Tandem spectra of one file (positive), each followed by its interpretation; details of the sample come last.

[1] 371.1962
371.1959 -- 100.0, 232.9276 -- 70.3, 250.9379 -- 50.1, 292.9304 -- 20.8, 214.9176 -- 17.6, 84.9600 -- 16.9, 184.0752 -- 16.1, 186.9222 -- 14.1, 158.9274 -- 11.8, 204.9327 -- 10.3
Best ion formula, uncertain: C21H27N2O4+. Another ion of the same compound would help confirm this. Much of the strong signal is not assigned to this ion. tR 1.4 min.

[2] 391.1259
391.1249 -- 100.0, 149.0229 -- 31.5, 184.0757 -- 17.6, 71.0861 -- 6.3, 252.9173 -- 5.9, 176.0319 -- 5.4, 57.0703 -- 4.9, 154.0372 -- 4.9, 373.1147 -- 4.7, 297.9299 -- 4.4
Tentative formulas, best first: C17H19N4O7+ (score 0.09, explains 67%); C20H20N2NaO5+ (score 0.08, explains 67%). Losses from the precursor: H2O to 373.1147. By mass alone: 71.0861 C5H11+, 57.0703 C4H9+. tR 1.9 min.

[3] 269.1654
269.1650 -- 100.0 [C17H21N2O+ precursor], 126.0915 -- 55.0 [C7H12NO+], 210.1282 -- 39.0 [C15H16N+ (loss of C2H5NO)], 198.1278 -- 29.6 [C14H16N+ (loss of C3H5NO)], 208.1116 -- 25.9 [C15H14N+ (loss of C2H7NO)], 156.0812 -- 11.8 [C11H10N+], 72.0451 -- 10.4 [C3H6NO+], 234.1281 -- 8.6 [C17H16N+ (loss of H2O + NH3)], 74.0609 -- 6.7 [C3H8NO+], 209.9642 -- 6.3
Best ion formula, uncertain: C17H21N2O+. Confidence 0.63. tR 1.5 min.

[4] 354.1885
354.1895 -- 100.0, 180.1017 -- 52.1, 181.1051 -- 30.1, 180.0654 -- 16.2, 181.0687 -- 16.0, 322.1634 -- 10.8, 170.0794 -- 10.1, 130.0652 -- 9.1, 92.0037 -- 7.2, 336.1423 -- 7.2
By mass alone: 130.0652 C9H8N+. tR 1.7 min.

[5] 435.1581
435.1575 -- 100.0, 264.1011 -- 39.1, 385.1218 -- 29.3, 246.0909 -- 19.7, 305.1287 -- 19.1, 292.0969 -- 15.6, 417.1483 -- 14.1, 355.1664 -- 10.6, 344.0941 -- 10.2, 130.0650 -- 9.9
Tentative formulas, best first: C21H27N2O6S+ (score 0.58, explains 92%). If right, neutral C21H26N2O6S, [M+H]+. Under C21H27N2O6S+: fragments: 417.1483 C21H25N2O5S+, 385.1218 C20H21N2O4S+, 355.1664 C20H23N2O4+, 344.0941 C18H18NO4S+, 305.1287 C19H17N2O2+, 292.0969 C18H14NO3+, 264.1011 C17H14NO2+, 130.0650 C9H8N+. Losses from the precursor: H2O to 417.1483, C3H9NO2 to 344.0941. tR 1.7 min.

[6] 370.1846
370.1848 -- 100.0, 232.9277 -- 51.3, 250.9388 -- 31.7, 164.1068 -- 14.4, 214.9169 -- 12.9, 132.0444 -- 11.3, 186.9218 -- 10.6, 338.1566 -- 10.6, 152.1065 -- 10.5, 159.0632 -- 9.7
Composition C21H25N2O4+; not identified further. The selected precursor is its M+1 isotope peak. tR 1.9 min.

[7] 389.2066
389.2063 -- 100.0 [C21H29N2O5+ precursor], 371.1980 -- 35.2 [C21H27N2O4+ (loss of H2O)], 160.0755 -- 22.9 [C10H10NO+], 92.0053 -- 10.4, 244.1534 -- 9.1 [C12H22NO4+], 212.1286 -- 8.8 [C11H18NO3+], 242.1372 -- 8.4, 100.8773 -- 7.7, 248.9010 -- 7.4, 173.8898 -- 7.3
Best ion formula, uncertain: C21H29N2O5+. Confidence 0.80. tR 1.4 min.
Structure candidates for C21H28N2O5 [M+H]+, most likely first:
- COCC(=O)N1CCC(CC(=O)O)C(CC2=NCCc3cc(OC)ccc32)C1: 0.10
- COc1cc2c(cc1OC)C(CC1CN(C(C)=O)CCC1CC(=O)O)=NCC2: 0.07
- not listed: 0.83

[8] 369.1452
164.1069 -- 100.0 [C10H14NO+], 158.0598 -- 75.2 [C10H8NO+], 124.1118 -- 69.9 [C8H14N+], 152.1071 -- 58.4 [C9H14NO+], 138.0549 -- 52.0 [C7H8NO2+], 132.0446 -- 49.0 [C8H6NO+], 136.1121 -- 46.2 [C9H14N+], 369.1430 -- 45.0 [C20H21N2O5+ precursor], 130.0652 -- 37.7 [C9H8N+], 169.0759 -- 36.4 [C11H9N2+]
Likely formula C20H20N2O5 ([M+H]+, ion C20H21N2O5+). Confidence 0.79. tR 1.9 min.

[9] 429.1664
429.1646 -- 100.0 [C22H25N2O7+ precursor], 197.1069 -- 26.7 [C13H13N2+], 369.1445 -- 10.2 [C20H21N2O5+ (loss of C2H4O2)], 225.1029 -- 9.3 [C14H13N2O+], 354.1193 -- 6.8 [C19H18N2O5+•], 427.4347 -- 6.6, 196.0996 -- 6.5 [C13H12N2+•]
Best ion formula, uncertain: C22H25N2O7+. A better scan would help confirm this. Confidence 0.89. tR 1.3 min.

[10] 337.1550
337.1544 -- 100.0 [C20H21N2O3+ precursor], 166.0864 -- 17.7 [C9H12NO2+], 168.0650 -- 14.5 [C8H10NO3+], 263.1173 -- 14.3 [C17H15N2O+ (loss of C3H6O2)], 295.1440 -- 14.2 [C18H19N2O2+ (loss of C2H2O)], 246.0922 -- 7.0 [C17H12NO+ (loss of C3H9NO2)], 136.0397 -- 6.7 [C7H6NO2+], 170.0970 -- 6.5 [C12H12N+], 305.1296 -- 6.1 [C19H17N2O2+ (loss of CH4O)], 248.1448 -- 5.9
Likely formula C20H20N2O3 ([M+H]+, ion C20H21N2O3+). A better scan would help confirm this. Confidence 0.89. tR 1.3 min.

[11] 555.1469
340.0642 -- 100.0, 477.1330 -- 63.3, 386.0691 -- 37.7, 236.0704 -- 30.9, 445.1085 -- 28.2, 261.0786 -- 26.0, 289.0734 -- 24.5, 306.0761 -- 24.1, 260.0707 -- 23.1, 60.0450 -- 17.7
Tentative formulas, best first: C24H31N2O9S2+ (score 0.12, explains 100%). By mass alone: 60.0450 C2H6NO+. tR 1.7 min.

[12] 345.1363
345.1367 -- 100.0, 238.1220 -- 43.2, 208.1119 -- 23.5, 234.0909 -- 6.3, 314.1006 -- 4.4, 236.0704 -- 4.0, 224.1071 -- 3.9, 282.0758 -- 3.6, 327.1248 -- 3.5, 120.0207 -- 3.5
Tentative formulas, best first: C19H22ClN2O2+ (score 0.77, explains 61%); C18H22N2O3P+ (score 0.22, explains 65%). If right, neutral C19H21ClN2O2, [M+H]+. Under C19H22ClN2O2+: fragments: 327.1248 C19H20ClN2O+, 238.1220 C16H16NO+, 234.0909 C16H12NO+, 224.1071 C15H14NO+, 208.1119 C15H14N+, 120.0207 C4H7ClNO+. tR 1.7 min.

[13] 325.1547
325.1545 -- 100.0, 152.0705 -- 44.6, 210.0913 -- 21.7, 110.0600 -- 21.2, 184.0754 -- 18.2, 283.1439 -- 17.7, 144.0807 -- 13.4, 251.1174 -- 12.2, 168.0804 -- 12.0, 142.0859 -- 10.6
Tentative formulas, best first: C19H21N2O3+ (score 0.74, explains 97%). If right, neutral C19H20N2O3, [M+H]+. Under C19H21N2O3+: main product ions: 283.1439 C17H19N2O2+, 251.1174 C16H15N2O+, 210.0913 C14H12NO+, 184.0754 C12H10NO+, 168.0804 C12H10N+, 152.0705 C8H10NO2+, 144.0807 C10H10N+, 142.0859 C7H12NO2+, 110.0600 C6H8NO+. Losses from the precursor: C2H2O to 283.1439. tR 1.3 min.

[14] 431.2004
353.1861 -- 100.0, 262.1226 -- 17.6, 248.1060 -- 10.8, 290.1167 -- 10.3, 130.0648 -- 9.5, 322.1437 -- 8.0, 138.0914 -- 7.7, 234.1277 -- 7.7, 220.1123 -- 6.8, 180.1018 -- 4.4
Tentative formulas, best first: C23H31N2O4S+ (score 0.50, explains 91%). If right, neutral C23H30N2O4S, [M+H]+. Under C23H31N2O4S+: assigned ions: 353.1861 C21H25N2O3+, 322.1437 C20H20NO3+, 262.1226 C18H16NO+, 248.1060 C17H14NO+, 234.1277 C17H16N+, 220.1123 C16H14N+, 180.1018 C10H14NO2+, 138.0914 C8H12NO+, 130.0648 C9H8N+. tR 1.4 min.

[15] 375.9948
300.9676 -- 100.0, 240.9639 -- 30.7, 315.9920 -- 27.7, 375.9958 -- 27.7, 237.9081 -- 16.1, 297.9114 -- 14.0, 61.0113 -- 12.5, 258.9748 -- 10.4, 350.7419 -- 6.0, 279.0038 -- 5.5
Reads as inorganic or metal-containing ion. Confidence 0.80. tR 1.7 min.

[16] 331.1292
314.1019 -- 100.0 [C17H16NO5+ (loss of NH3)], 236.0706 -- 96.5 [C15H10NO2+ (loss of C2H9NO3)], 282.0759 -- 63.2 [C16H12NO4+ (loss of CH7NO)], 208.0757 -- 62.5 [C14H10NO+], 296.0916 -- 51.1 [C17H14NO4+ (loss of H2O + NH3)], 222.0546 -- 41.3 [C14H8NO2+], 331.1298 -- 35.1 [C17H19N2O5+ precursor], 254.0822 -- 30.3 [C15H12NO3+ (loss of C2H7NO2)], 180.0810 -- 24.0 [C13H10N+], 264.0654 -- 13.2 [C16H10NO3+ (loss of CH9NO2)]
Best ion formula, uncertain: C17H19N2O5+. Confidence 0.82. tR 1.4 min.

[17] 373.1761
373.1750 -- 100.0 [C20H25N2O5+ precursor], 264.1021 -- 34.5 [C17H14NO2+], 225.8856 -- 19.9, 279.1116 -- 17.2 [C17H15N2O2+ (loss of C3H10O3)], 292.0970 -- 17.2 [C18H14NO3+ (loss of C2H11NO2)], 92.0043 -- 16.2, 250.0864 -- 15.7, 236.1063 -- 14.9 [C16H14NO+], 313.8837 -- 14.4, 324.1229 -- 14.2 [C19H18NO4+ (loss of CH7NO)]
Best ion formula, uncertain: C20H25N2O5+. Confidence 0.68. tR 1.7 min.

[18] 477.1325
340.0636 -- 100.0 [C18H14NO4S+], 386.0692 -- 53.9 [C19H16NO6S+ (loss of C3H9NO2)], 289.0724 -- 38.7 [C12H17O6S+], 236.0706 -- 34.3 [C15H10NO2+], 306.0758 -- 30.1 [C18H12NO4+], 477.1316 -- 29.9 [C22H25N2O8S+ precursor], 368.0580 -- 28.2 [C19H14NO5S+], 261.0779 -- 26.7, 260.0703 -- 25.6 [C17H10NO2+], 60.0451 -- 20.2 [C2H6NO+]
Likely formula C22H24N2O8S ([M+H]+, ion C22H25N2O8S+). Confidence 0.84. tR 1.8 min.

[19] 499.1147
499.1144 -- 100.0 [C22H24N2NaO8S+ precursor], 412.0833 -- 23.1, 471.1180 -- 18.3 [C21H24N2NaO7S+ (loss of CO)], 349.1148 -- 8.0 [C18H18N2NaO4+], 236.0705 -- 7.1, 468.9706 -- 6.1, 153.1395 -- 5.3 [C9H17N2+]
Likely formula C22H24N2O8S ([M+Na]+, ion C22H24N2NaO8S+). Another ion of the same compound would help confirm this. Confidence 0.78. tR 1.7 min.

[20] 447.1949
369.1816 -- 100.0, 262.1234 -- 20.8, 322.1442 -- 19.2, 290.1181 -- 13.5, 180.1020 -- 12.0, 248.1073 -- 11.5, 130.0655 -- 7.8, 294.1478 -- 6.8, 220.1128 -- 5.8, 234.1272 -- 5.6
Tentative formulas, best first: C23H31N2O5S+ (score 0.43, explains 86%). By mass alone: 130.0655 C9H8N+. tR 1.5 min.

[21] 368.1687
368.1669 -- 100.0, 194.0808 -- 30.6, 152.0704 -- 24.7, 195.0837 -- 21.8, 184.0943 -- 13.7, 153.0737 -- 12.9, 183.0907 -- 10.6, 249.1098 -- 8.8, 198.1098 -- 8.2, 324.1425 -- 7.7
Composition C21H23N2O4+; not identified further. The selected precursor is its M+1 isotope peak. tR 1.3 min.

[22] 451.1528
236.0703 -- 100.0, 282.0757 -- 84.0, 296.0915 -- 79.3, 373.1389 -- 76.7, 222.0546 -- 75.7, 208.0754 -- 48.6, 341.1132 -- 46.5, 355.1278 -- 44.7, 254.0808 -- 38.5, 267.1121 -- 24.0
Tentative formulas, best first: C21H27N2O7S+ (score 0.30, explains 100%). tR 1.9 min.

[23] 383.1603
383.1605 -- 100.0 [C21H23N2O5+ precursor], 210.0766 -- 56.3 [C10H12NO4+], 152.0710 -- 34.5 [C8H10NO2+], 340.1183 -- 12.6 [C19H18NO5+ (loss of C2H5N)], 218.0968 -- 10.0 [C16H12N+], 172.0763 -- 9.8 [C11H10NO+], 183.0915 -- 9.4 [C12H11N2+], 168.0658 -- 8.9 [C8H10NO3+], 234.0914 -- 8.0 [C16H12NO+], 180.0809 -- 7.9 [C13H10N+]
Best ion formula, uncertain: C21H23N2O5+. Confidence 0.59. tR 1.3 min.

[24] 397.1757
397.1758 -- 100.0 [C22H25N2O5+ precursor], 224.0918 -- 17.7 [C11H14NO4+], 183.0918 -- 12.7 [C12H11N2+], 262.1218 -- 12.5 [C18H16NO+], 130.0649 -- 11.5 [C9H8N+], 248.1077 -- 10.4 [C17H14NO+], 92.0105 -- 7.7, 322.1430 -- 7.6 [C20H20NO3+ (loss of C2H5NO2)], 290.1203 -- 7.4, 234.1268 -- 7.4 [C17H16N+]
Best ion formula, uncertain: C22H25N2O5+. A better scan would help confirm this. Confidence 0.75. tR 1.4 min.

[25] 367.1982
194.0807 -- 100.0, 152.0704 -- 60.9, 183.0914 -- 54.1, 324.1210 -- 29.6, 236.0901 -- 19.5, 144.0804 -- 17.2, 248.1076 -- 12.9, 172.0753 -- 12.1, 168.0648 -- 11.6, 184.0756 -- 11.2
By mass alone: 144.0804 C10H10N+. tR 1.4 min.

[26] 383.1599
383.1595 -- 100.0 [C21H23N2O5+ precursor], 320.0916 -- 74.1 [C19H14NO4+ (loss of C2H9NO)], 278.0809 -- 67.8 [C17H12NO3+], 137.0232 -- 39.1 [C7H5O3+], 333.1226 -- 20.5 [C20H17N2O3+ (loss of CH6O2)], 220.0602 -- 15.6 [C11H10NO4+], 250.0863 -- 12.4 [C16H12NO2+], 109.0285 -- 11.7 [C6H5O2+], 245.0685 -- 10.0 [C13H11NO4+•], 264.1023 -- 8.9 [C17H14NO2+]
Likely formula C21H22N2O5 ([M+H]+, ion C21H23N2O5+). Confidence 0.85. tR 1.8 min.

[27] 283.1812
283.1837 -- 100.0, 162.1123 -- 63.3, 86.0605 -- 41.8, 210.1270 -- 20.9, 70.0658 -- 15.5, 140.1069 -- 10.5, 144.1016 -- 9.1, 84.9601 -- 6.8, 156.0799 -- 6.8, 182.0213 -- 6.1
By mass alone: 162.1123 C7H16NO3+, 156.0799 C11H10N+, 86.0605 C4H8NO+, 70.0658 C4H8N+. tR 1.6 min.

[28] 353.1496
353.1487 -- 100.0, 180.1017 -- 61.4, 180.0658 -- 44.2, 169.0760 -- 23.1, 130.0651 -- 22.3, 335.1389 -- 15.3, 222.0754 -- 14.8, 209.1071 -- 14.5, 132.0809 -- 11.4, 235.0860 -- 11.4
Likely calcium adduct ion: CaC17H26N2O2Na+. Confidence 0.57. tR 1.7 min.

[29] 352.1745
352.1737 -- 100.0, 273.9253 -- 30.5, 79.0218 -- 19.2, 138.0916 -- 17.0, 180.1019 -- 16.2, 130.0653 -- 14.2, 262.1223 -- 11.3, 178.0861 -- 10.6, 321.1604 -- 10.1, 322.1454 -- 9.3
By mass alone: 138.0916 C8H12NO+, 130.0653 C9H8N+. tR 1.5 min.

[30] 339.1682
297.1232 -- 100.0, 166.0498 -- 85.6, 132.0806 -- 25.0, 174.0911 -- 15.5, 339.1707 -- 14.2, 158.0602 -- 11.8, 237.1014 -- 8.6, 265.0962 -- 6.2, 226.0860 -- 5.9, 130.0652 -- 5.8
By mass alone: 132.0806 C9H10N+, 130.0652 C9H8N+. tR 2.0 min.

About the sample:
Mass spectrometer: LTQ Orbitrap
This injection: method: positive mode, LTQ Orbitrap; material: pure plant-isolated natural compound; run type: standard
Dataset: MSMS-Chooser-[PF017811-01]
Tags: Natural Products, Plant isolated compounds, Pure compounds
